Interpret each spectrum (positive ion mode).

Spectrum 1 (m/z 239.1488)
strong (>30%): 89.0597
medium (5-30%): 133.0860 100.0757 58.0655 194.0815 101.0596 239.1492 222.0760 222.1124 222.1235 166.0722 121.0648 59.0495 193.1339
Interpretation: Tentative composition C10H23O6+. Estimated probability 0.61. Retention time: 0.9 min.
Chance of each structure for C10H22O6 [M+H]+: 0.43 pentaethylene glycol, OCCOCCOCCOCCOCCO; 0.57 none of these
Assigned peaks: m/z 239.1492 C10H23O6+ precursor; m/z 133.0860 C6H13O3+; m/z 121.0648 C8H9O+; m/z 101.0596 C5H9O2+; m/z 89.0597 C4H9O2+; m/z 59.0495 C3H7O+

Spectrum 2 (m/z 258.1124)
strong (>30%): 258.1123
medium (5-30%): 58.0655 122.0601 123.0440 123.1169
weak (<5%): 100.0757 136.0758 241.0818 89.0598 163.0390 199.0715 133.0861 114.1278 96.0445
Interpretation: C15H16NO3+; most likely C15H15NO3 as [M+H]+. No structure assigned. Estimated probability 0.85. Retention time: 0.9 min.
Chance of each structure for C15H12O3 [M+NH4]+: 0.14 Phenoxodiol, Oc1ccc(C2=Cc3ccc(O)cc3OC2)cc1; 0.86 none of these
Assigned peaks: m/z 258.1123 C15H16NO3+ precursor; m/z 163.0390 C9H7O3+ (loss of C6H9N); m/z 136.0758 C8H10NO+; m/z 123.0440 C7H7O2+; m/z 122.0601 C7H8NO+; m/z 100.0757 C5H10NO+; m/z 96.0445 C5H6NO+; m/z 58.0655 C3H8N+

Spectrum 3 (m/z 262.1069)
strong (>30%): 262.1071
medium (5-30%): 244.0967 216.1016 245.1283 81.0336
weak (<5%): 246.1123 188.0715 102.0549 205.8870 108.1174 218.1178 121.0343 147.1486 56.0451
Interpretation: C14H16NO4+; most likely C14H15NO4 as [M+H]+. No structure assigned. Estimated probability 0.83. Retention time: 0.9 min.
Chance of each structure for C14H15NO4 [M+H]+: 0.08 CCOc1cc2c(c3[nH]c(C(=O)O)cc13)OC(C)C2; 0.06 7-(diethylamino)-2-oxochromene-3-carboxylic acid, CCN(CC)c1ccc2cc(C(=O)O)c(=O)oc2c1; 0.86 none of these
Assigned peaks: m/z 262.1071 C14H16NO4+ precursor; m/z 244.0967 C14H14NO3+ (loss of H2O); m/z 218.1178 C13H16NO2+ (loss of CO2); m/z 216.1016 C13H14NO2+ (loss of CH2O2); m/z 188.0715 C11H10NO2+ (loss of C3H6O2); m/z 102.0549 C4H8NO2+; m/z 81.0336 C5H5O+

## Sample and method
Source: Homo sapiens
Acquired on: Q Exactive
This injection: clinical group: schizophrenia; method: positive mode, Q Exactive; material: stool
Study: Schizophrenia and aging study
Keywords: Metabolomics, Stool, LC/MS
